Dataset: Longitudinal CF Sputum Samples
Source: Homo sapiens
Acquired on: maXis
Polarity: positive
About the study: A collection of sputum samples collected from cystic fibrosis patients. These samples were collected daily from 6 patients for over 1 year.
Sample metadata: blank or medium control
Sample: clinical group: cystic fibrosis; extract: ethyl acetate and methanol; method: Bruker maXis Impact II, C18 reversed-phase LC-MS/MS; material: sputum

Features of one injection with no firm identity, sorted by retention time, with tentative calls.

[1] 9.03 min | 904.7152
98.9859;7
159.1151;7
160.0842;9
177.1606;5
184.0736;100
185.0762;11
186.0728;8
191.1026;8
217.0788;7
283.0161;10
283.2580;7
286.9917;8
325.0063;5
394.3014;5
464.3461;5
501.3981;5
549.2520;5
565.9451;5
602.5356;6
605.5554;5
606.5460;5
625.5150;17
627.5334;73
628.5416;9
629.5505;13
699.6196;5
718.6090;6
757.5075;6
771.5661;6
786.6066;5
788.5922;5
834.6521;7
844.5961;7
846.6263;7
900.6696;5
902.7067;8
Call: Likely the lipid PC O-46:6 (C54H98NO7P, [M+H]+).
Peak formulas, by exact mass: 159.1151 C12H15+; 606.5460 C38H72NO4+; 627.5334 C41H71O4+; 628.5416 C37H75NO4P+; 629.5505 C41H73O4+; 718.6090 C41H85NO6P+ (loss of C13H14O); 788.5922 C47H83NO6P+ (loss of C7H16O); 834.6521 C53H89NO4P+ (loss of CH10O3)

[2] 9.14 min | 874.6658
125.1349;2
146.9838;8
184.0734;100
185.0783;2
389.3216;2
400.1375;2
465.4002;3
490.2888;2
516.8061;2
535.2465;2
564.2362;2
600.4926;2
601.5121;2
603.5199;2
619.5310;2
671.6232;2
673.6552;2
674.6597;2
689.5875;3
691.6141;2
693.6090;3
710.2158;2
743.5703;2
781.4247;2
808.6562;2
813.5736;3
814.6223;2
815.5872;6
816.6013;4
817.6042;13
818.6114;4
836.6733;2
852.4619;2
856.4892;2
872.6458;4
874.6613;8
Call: Tentative composition C52H93NO7P+. This scan alone may not settle the call.
Peak formulas, by exact mass: 146.9838 C4H4O4P+; 815.5872 C49H84O7P+ (loss of C3H9N); 817.6042 C49H86O7P+ (loss of C3H7N); 874.6613 C52H93NO7P+ precursor

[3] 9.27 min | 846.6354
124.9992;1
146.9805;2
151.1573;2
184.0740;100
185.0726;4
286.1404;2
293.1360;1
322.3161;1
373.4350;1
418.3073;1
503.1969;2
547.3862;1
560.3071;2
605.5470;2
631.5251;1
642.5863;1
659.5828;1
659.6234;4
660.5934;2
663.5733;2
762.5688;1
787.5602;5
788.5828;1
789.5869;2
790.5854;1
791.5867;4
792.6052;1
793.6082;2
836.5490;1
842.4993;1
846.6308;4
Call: A weak lead: PC O-42:7, C50H88NO7P, [M+H]+. This scan alone may not settle the call.
Peak formulas, by exact mass: 787.5602 C47H80O7P+ (loss of C3H9N); 791.5867 C47H84O7P+ (loss of C3H5N); 846.6308 C50H89NO7P+ precursor

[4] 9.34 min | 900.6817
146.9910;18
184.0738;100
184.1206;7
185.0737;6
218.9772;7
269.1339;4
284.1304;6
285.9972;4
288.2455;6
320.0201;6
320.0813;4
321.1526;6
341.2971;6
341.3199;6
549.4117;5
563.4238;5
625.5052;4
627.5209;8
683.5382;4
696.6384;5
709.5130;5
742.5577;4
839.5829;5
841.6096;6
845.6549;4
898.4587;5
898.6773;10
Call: Likely the lipid PC O-46:8 (C54H94NO7P, [M+H]+). This scan alone may not settle the call.
Peak formulas, by exact mass: 269.1339 C21H17+; 341.3199 C25H41+; 683.5382 C40H76O6P+; 709.5130 C41H74O7P+ (loss of C13H21N); 841.6096 C51H86O7P+ (loss of C3H9N)

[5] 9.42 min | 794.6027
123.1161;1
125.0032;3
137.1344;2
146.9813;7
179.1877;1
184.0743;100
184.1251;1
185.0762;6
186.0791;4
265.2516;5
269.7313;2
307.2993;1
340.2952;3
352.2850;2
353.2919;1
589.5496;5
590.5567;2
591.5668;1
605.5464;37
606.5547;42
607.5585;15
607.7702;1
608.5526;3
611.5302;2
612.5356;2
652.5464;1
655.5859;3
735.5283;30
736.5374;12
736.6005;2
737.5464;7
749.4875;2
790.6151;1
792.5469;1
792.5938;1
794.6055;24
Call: Likely formula C46H84NO7P ([M+H]+, ion C46H85NO7P+). This scan alone may not settle the call.
Peak formulas, by exact mass: 265.2516 C18H33O+; 605.5464 C39H73O4+ (loss of C7H12NO3P); 735.5283 C43H76O7P+ (loss of C3H9N); 737.5464 C43H78O7P+ (loss of C3H7N); 794.6055 C46H85NO7P+ precursor

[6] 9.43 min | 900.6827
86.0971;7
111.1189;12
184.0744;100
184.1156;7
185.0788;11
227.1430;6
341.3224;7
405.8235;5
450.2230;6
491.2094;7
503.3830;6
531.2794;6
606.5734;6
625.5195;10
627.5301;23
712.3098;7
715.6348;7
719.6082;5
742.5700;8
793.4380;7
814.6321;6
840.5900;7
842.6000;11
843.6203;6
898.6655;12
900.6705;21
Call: Tentative composition C54H95NO7P+.
Peak formulas, by exact mass: 86.0971 C5H12N+; 227.1430 C16H19O+; 341.3224 C25H41+; 742.5700 C42H81NO7P+ (loss of C12H14); 842.6000 C50H85NO7P+ (loss of C4H10); 843.6203 C51H88O7P+ (loss of C3H7N)

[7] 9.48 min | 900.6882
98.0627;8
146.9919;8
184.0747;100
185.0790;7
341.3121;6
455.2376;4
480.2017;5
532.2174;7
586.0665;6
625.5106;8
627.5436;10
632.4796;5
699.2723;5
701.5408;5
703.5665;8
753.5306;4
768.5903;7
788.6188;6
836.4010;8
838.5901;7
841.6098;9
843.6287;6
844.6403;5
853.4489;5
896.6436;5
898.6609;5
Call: A weak lead: PC O-46:8, C54H94NO7P, [M+H]+. This scan alone may not settle the call.
Peak formulas, by exact mass: 632.4796 C38H67NO4P+; 701.5408 C40H78O7P+ (loss of C14H17N); 841.6098 C51H86O7P+ (loss of C3H9N); 843.6287 C51H88O7P+ (loss of C3H7N)

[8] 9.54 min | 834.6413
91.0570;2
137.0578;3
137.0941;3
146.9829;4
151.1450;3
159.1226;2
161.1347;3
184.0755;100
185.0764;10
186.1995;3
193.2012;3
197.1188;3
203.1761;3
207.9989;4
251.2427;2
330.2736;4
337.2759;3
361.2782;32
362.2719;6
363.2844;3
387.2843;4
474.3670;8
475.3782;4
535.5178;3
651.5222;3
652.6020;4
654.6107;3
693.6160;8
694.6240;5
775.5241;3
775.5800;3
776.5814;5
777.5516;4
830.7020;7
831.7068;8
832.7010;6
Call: Tentative composition C49H89NO7P+. This scan alone may not settle the call.
Peak formulas, by exact mass: 146.9829 C4H4O4P+; 207.9989 C5H7NO6P+; 474.3670 C26H53NO4P+; 693.6160 C47H81O3+ (loss of C2H8NO4P); 694.6240 C43H85NO3P+ (loss of C6H4O4)

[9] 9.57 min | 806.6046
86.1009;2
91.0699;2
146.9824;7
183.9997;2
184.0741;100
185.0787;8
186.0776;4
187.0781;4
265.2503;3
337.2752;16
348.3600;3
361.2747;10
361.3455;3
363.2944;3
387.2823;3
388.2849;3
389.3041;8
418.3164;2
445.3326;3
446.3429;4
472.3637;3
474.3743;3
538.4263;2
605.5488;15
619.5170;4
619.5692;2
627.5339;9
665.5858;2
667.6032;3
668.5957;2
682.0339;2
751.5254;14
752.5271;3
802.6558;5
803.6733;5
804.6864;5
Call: Tentative composition C47H85NO7P+. Class: Glycerophospholipids.
Peak formulas, by exact mass: 146.9824 C4H4O4P+; 361.2747 C23H37O3+; 389.3041 C25H41O3+; 605.5488 C39H73O4+; 627.5339 C41H71O4+ (loss of C6H14NO3P)

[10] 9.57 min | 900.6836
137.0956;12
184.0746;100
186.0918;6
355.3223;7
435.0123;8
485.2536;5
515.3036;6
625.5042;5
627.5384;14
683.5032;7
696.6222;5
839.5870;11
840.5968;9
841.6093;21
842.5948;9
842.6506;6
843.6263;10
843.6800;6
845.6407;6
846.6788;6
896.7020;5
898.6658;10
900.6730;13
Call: Tentative composition C54H95NO7P+. This scan alone may not settle the call.
Peak formulas, by exact mass: 137.0956 C9H13O+; 186.0918 C12H12NO+; 627.5384 C41H71O4+; 683.5032 C39H72O7P+; 841.6093 C51H86O7P+ (loss of C3H9N); 843.6263 C51H88O7P+ (loss of C3H7N); 845.6407 C51H90O7P+ (loss of C3H5N); 846.6788 C51H93NO6P+ (loss of C3H2O)

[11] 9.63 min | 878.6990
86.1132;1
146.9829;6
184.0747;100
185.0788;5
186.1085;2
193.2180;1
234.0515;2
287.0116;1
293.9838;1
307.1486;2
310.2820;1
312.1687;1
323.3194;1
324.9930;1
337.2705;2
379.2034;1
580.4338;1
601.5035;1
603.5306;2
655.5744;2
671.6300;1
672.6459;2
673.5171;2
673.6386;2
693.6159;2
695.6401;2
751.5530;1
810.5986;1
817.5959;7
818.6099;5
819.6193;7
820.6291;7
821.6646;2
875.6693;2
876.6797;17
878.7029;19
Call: Likely formula C52H96NO7P ([M+H]+, ion C52H97NO7P+).
Peak formulas, by exact mass: 146.9829 C4H4O4P+; 819.6193 C49H88O7P+ (loss of C3H9N); 878.7029 C52H97NO7P+ precursor

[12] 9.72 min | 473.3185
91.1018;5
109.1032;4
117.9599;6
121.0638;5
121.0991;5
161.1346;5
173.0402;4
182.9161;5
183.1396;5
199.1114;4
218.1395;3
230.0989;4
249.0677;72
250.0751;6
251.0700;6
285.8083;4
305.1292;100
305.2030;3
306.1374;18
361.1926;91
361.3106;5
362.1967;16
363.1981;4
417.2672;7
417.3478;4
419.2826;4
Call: Likely formula C29H45O3P ([M+H]+, ion C29H46O3P+). Class: Benzene and substituted derivatives.
Possible structures for C29H45O3P [M+H]+ (probability): CC(C)(C)c1ccc(OP(C)(=O)Oc2ccc(C(C)(C)C)cc2C(C)(C)C)c(C(C)(C)C)c1: 0.25; bis(2,4-ditert-butylphenyl) methyl phosphite, COP(Oc1ccc(C(C)(C)C)cc1C(C)(C)C)Oc1ccc(C(C)(C)C)cc1C(C)(C)C: 0.14; Cc1cc(C(C)(C)C)c(OP(O)Oc2ccc(C(C)(C)C)cc2C(C)(C)C)c(C(C)(C)C)c1: 0.11; none of these: 0.50
Peak formulas, by exact mass: 305.1292 C17H22O3P+ (loss of C12H24); 361.1926 C21H30O3P+ (loss of C8H16)

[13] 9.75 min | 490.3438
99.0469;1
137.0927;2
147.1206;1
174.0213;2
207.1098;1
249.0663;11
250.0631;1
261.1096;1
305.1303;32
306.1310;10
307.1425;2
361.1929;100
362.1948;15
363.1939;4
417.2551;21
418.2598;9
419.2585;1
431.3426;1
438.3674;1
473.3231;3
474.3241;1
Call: Tentative composition C29H49NO3P+. Class: Benzene and substituted derivatives. This scan alone may not settle the call.
Possible structures for C29H45O3P [M+NH4]+ (probability): bis(2,4-ditert-butylphenyl) methyl phosphite, COP(Oc1ccc(C(C)(C)C)cc1C(C)(C)C)Oc1ccc(C(C)(C)C)cc1C(C)(C)C: 0.29; CC(C)(C)c1ccc(OP(C)(=O)Oc2ccc(C(C)(C)C)cc2C(C)(C)C)c(C(C)(C)C)c1: 0.08; none of these: 0.63
Peak formulas, by exact mass: 249.0663 C13H14O3P+; 305.1303 C17H22O3P+ (loss of C12H27N); 361.1929 C21H30O3P+ (loss of C8H19N); 417.2551 C25H38O3P+ (loss of C4H11N)

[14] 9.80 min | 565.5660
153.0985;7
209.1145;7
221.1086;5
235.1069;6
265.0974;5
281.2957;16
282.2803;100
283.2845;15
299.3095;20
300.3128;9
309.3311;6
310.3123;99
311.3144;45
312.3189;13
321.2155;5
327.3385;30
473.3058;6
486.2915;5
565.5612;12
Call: Tentatively N-[2-(hexadecanoylamino)ethyl]octadecanamide, CCCCCCCCCCCCCCCCCC(=O)NCCNC(=O)CCCCCCCCCCCCCCC or a related isomer (C36H72N2O2, [M+H]+).
Possible structures for C36H72N2O2 [M+H]+ (probability): N-[2-(hexadecanoylamino)ethyl]octadecanamide, CCCCCCCCCCCCCCCCCC(=O)NCCNC(=O)CCCCCCCCCCCCCCC: 0.58; none of these: 0.42
Peak formulas, by exact mass: 281.2957 C18H37N2+; 282.2803 C18H36NO+; 310.3123 C20H40NO+; 327.3385 C20H43N2O+; 565.5612 C36H73N2O2+ precursor

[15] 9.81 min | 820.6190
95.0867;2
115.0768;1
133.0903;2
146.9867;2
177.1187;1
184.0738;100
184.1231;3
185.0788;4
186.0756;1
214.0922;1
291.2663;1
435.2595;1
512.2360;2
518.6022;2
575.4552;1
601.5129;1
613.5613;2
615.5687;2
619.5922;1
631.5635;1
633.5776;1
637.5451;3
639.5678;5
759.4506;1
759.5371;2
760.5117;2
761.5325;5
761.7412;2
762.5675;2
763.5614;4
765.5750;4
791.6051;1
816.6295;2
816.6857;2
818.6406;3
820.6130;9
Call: Likely the lipid PC O-40:6 (C48H86NO7P, [M+H]+). This scan alone may not settle the call.
Peak formulas, by exact mass: 639.5678 C43H75O3+ (loss of C5H12NO4P); 820.6130 C48H87NO7P+ precursor

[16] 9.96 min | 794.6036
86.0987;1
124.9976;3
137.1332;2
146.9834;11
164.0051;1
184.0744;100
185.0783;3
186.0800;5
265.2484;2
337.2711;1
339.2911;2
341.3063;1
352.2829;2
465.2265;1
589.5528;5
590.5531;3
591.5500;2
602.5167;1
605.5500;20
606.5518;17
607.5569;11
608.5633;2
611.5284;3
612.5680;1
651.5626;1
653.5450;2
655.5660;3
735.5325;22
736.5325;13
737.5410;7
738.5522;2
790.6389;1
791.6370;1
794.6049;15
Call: A weak lead: PC O-38:5, C46H84NO7P, [M+H]+. This scan alone may not settle the call.
Peak formulas, by exact mass: 146.9834 C4H4O4P+; 589.5528 C39H73O3+; 605.5500 C39H73O4+ (loss of C7H12NO3P); 606.5518 C35H77NO4P+ (loss of C11H8O3); 735.5325 C43H76O7P+ (loss of C3H9N); 736.5325 C42H75NO7P+ (loss of C4H10); 737.5410 C43H78O7P+ (loss of C3H7N); 794.6049 C46H85NO7P+ precursor
